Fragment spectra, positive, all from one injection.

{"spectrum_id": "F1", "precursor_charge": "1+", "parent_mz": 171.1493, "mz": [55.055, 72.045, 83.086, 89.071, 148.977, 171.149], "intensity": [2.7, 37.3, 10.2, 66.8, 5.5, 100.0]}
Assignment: Fragment formulas: 89.071 C3H9N2O+, 83.086 C6H11+, 72.045 C3H6NO+. C9H19N2O+; most likely C9H18N2O as [M+H]+. No structure assigned. It comes off at 21 s.
Structure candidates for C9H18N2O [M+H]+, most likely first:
  3-Cyclohexyl-1,1-dimethylurea, CN(C)C(=O)NC1CCCCC1, p=14%
  something else, p=86%

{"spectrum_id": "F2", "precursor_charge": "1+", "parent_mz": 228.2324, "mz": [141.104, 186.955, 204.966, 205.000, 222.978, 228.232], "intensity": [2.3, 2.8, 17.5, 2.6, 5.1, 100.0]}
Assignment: Tentative composition C14H30NO+. This scan alone may not settle the call. It comes off at 22 s.

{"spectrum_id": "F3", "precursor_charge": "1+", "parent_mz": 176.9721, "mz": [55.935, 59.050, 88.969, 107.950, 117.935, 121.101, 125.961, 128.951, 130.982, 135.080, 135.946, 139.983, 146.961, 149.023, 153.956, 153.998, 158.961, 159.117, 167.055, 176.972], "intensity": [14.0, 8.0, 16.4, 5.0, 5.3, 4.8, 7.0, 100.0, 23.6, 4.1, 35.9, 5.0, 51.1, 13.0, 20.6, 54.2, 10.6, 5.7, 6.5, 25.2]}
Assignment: Likely inorganic or metal-containing ion. It comes off at 22 s.

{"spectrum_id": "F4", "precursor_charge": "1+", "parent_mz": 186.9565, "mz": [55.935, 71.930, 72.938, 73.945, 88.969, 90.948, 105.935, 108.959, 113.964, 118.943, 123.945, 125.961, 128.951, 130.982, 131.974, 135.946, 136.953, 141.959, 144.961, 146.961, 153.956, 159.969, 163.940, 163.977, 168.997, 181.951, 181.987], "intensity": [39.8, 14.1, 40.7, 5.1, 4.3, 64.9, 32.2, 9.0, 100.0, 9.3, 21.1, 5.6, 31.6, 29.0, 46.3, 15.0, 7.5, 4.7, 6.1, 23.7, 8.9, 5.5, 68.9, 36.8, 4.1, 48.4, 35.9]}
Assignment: Likely inorganic or metal-containing ion. It comes off at 22 s.

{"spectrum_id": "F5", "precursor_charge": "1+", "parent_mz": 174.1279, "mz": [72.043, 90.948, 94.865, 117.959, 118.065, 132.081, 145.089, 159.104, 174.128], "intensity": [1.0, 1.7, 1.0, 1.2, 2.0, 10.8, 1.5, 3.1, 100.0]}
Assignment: Main product ions: 132.081 C9H10N+, 118.065 C8H8N+. Tentatively 2,2,4-Trimethyl-1,2-dihydroquinoline, CC1=CC(C)(C)Nc2ccccc21 (C12H15N, [M+H]+). It comes off at 24 s.
Structure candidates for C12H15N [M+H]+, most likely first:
  2,2,4-Trimethyl-1,2-dihydroquinoline, CC1=CC(C)(C)Nc2ccccc21, p=64%
  something else, p=36%

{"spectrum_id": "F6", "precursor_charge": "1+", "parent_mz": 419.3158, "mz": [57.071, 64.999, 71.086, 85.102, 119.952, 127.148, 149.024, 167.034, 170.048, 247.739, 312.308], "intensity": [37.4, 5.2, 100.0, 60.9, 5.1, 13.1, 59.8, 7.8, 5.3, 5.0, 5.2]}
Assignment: C26H43O4+; most likely C26H42O4 as [M+H]+. No structure assigned. Likely class: Benzene and substituted derivatives. It comes off at 26 s.
Structure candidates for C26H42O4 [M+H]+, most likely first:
  Diisononyl phthalate, CC(C)CCCCCCOC(=O)c1ccccc1C(=O)OCCCCCCC(C)C, p=30%
  Bis(3,5,5-trimethylhexyl) phthalate, CC(CCOC(=O)c1ccccc1C(=O)OCCC(C)CC(C)(C)C)CC(C)(C)C, p=5%
  bis(2,4-dimethylheptyl) benzene-1,2-dicarboxylate, CCCC(C)CC(C)COC(=O)c1ccccc1C(=O)OCC(C)CC(C)CCC, p=3%
  something else, p=62%

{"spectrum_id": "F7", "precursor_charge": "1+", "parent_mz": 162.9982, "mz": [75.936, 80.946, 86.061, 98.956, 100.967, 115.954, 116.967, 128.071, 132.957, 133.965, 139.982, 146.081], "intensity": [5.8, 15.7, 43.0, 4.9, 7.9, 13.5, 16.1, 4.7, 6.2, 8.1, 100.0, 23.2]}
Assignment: Likely inorganic or metal-containing ion. It comes off at 31 s.

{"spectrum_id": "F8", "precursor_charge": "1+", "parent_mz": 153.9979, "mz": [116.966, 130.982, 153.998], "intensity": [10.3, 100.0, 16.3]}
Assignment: Likely inorganic or metal-containing ion. It comes off at 31 s.

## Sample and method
Mass spectrometer: Q Exactive HF
Preparation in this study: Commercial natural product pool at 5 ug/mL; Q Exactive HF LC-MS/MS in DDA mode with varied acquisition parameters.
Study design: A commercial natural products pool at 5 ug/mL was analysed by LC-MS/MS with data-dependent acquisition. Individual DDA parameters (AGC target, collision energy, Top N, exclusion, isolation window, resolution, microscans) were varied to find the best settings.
Method: DDA, NCE 20
Material: commercial natural products pool
Dose: 5 ug/mL
Dataset: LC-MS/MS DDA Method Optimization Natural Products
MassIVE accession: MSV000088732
